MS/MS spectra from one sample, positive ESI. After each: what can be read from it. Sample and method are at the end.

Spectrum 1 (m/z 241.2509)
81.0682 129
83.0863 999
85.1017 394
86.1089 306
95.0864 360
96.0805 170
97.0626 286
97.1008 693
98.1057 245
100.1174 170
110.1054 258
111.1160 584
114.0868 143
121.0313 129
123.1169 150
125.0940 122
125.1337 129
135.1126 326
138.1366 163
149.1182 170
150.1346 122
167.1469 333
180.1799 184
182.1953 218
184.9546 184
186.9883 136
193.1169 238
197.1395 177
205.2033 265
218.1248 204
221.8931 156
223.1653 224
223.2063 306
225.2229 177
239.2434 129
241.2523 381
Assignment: Low-mass fragments fit 111.1160 C8H15+, 97.1008 C7H13+. Retention time: 5.9 min.

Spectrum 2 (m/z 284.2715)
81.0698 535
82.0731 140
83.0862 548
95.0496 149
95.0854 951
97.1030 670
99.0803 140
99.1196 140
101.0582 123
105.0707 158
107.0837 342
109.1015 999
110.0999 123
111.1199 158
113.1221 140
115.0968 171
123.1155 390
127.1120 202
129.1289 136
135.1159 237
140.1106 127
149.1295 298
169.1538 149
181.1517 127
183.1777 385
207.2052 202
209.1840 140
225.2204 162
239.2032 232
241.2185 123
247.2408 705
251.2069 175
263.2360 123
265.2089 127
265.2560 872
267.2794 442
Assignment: Low-mass fragments fit 127.1120 C8H15O+, 109.1015 C8H13+, 95.0854 C7H11+, 83.0862 C6H11+, 81.0698 C6H9+. Retention time: 5.9 min.

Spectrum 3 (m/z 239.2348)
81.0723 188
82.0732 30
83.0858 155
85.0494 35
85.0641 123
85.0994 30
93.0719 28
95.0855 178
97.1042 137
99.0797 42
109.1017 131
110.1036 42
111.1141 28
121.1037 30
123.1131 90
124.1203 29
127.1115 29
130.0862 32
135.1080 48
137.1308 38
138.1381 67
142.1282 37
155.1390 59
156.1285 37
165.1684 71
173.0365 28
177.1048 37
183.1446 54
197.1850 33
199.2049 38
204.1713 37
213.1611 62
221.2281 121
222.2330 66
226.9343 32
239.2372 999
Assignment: Unassigned. Retention time: 5.7 min.

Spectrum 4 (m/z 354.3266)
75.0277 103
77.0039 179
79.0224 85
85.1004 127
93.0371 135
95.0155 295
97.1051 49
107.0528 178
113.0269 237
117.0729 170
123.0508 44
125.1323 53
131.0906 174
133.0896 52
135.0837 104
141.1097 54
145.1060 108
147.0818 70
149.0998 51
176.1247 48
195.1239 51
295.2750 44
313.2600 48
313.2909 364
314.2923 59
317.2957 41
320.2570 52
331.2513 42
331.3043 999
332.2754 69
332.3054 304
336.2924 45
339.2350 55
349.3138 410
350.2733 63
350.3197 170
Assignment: Low-mass fragments fit 125.1323 C9H17+, 85.1004 C6H13+. Retention time: 5.9 min.

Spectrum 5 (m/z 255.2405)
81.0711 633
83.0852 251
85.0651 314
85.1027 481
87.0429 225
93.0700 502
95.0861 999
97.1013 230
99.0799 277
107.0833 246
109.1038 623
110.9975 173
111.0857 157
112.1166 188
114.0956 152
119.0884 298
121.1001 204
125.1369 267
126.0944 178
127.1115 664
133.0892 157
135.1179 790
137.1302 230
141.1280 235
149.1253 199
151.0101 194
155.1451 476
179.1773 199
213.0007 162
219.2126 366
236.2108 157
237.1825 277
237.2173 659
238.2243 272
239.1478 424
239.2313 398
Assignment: Not annotated. Retention time: 5.8 min.

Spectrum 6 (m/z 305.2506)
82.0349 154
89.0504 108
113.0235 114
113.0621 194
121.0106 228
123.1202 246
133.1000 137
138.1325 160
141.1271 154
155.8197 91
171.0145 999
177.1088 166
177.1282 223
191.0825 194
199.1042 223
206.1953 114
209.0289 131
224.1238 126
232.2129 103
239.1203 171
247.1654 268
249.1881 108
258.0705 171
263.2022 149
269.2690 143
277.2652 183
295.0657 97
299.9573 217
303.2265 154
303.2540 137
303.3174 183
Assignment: Losses from the precursor: C3H6 to 263.2022, C4H8 to 249.1881. Retention time: 5.7 min.

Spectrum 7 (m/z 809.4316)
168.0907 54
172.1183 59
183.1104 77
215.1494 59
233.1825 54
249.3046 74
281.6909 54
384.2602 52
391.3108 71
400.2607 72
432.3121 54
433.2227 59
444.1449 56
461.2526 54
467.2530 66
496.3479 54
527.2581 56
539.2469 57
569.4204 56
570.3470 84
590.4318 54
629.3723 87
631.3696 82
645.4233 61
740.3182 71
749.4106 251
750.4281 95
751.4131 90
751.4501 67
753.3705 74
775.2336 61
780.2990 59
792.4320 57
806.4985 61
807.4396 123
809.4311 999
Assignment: Losses from the precursor: C4H8 to 753.3705, C2H4O2 to 749.4106. Low-mass fragments fit 172.1183 C6H14N5O+. Retention time: 6.2 min.

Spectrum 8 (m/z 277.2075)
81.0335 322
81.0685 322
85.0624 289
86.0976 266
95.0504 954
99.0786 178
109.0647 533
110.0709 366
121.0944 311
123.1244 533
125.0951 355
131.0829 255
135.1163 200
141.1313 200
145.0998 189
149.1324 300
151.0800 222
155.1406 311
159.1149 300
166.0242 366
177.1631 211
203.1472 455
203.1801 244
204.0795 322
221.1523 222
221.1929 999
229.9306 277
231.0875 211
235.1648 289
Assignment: Not annotated. Retention time: 5.6 min.

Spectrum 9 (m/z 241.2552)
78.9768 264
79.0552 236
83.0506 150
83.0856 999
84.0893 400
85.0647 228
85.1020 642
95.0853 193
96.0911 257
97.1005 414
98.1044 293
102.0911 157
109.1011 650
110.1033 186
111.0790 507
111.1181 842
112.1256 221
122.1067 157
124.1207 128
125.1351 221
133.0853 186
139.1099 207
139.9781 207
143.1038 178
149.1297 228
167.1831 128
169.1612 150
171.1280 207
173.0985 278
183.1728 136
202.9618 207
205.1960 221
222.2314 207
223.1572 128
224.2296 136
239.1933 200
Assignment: Low-mass fragments fit 85.1020 C6H13+. Retention time: 5.9 min.

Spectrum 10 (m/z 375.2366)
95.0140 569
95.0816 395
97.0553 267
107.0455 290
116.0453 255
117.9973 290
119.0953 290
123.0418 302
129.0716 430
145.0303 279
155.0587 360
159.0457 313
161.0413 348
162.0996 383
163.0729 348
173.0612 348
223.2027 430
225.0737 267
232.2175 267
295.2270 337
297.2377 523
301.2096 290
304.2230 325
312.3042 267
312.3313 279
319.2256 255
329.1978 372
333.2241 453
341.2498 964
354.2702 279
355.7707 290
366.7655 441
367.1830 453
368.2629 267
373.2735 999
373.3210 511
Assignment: Losses from the precursor: H2S to 341.2498, C2H2O to 333.2241. Retention time: 5.9 min.

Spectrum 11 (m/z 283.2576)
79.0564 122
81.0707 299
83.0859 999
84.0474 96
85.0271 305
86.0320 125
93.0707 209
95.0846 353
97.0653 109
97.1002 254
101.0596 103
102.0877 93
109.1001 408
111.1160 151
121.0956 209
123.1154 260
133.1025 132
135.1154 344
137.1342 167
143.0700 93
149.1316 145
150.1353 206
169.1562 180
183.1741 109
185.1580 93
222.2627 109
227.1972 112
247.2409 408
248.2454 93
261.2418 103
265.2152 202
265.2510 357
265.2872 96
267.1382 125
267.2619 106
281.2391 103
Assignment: Low-mass fragments fit 83.0859 C6H11+, 81.0707 C6H9+. Retention time: 5.9 min.

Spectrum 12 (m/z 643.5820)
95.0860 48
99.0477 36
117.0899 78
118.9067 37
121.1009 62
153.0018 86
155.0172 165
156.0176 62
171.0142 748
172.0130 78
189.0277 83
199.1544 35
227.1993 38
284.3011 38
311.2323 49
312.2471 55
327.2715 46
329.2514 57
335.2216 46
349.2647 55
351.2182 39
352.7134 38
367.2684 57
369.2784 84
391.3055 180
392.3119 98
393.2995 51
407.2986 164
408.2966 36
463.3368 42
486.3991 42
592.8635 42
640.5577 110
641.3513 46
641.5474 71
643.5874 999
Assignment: Low-mass fragments fit 121.1009 C9H13+, 95.0860 C7H11+. Retention time: 6.2 min.

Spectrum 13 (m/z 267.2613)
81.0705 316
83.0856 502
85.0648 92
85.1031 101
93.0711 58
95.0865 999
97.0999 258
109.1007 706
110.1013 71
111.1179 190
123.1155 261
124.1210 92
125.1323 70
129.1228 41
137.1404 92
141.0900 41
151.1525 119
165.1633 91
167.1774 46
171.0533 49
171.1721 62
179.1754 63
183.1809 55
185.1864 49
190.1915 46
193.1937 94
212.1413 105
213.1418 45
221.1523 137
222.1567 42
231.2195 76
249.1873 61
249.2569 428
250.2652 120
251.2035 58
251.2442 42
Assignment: Unassigned. Retention time: 5.9 min.

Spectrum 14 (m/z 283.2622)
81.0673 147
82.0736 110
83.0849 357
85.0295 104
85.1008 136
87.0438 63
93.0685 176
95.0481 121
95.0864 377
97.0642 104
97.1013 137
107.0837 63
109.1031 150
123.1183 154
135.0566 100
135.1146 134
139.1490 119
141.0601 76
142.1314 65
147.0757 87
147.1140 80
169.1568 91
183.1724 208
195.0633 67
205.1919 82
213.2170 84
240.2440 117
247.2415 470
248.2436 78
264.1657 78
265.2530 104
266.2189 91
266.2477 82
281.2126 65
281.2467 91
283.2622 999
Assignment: Ion C18H35O2+, likely [M+H]+ of C18H34O2; structure open. Retention time: 5.4 min.

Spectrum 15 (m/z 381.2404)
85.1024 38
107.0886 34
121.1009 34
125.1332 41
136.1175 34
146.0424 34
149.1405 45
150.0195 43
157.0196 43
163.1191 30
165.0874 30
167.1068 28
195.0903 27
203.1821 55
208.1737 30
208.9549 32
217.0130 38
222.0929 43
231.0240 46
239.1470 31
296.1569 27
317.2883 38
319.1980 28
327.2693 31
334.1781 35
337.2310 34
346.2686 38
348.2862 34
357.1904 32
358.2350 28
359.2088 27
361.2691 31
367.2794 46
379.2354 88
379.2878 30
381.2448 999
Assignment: Low-mass fragments fit 125.1332 C9H17+, 121.1009 C9H13+. Retention time: 5.5 min.

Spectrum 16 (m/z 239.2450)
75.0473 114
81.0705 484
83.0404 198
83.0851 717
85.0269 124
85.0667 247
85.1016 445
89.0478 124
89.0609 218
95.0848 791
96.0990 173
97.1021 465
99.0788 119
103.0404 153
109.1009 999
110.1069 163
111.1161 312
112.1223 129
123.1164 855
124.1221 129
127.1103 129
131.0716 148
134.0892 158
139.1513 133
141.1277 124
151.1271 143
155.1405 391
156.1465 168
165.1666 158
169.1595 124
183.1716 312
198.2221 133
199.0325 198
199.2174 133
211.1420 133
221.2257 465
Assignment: No confident match or formula. Retention time: 5.9 min.

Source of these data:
Acquired on: maXis
Study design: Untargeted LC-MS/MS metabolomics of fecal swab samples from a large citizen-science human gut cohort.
This injection: run type: blank
Data set: AmericanGut3K dataset
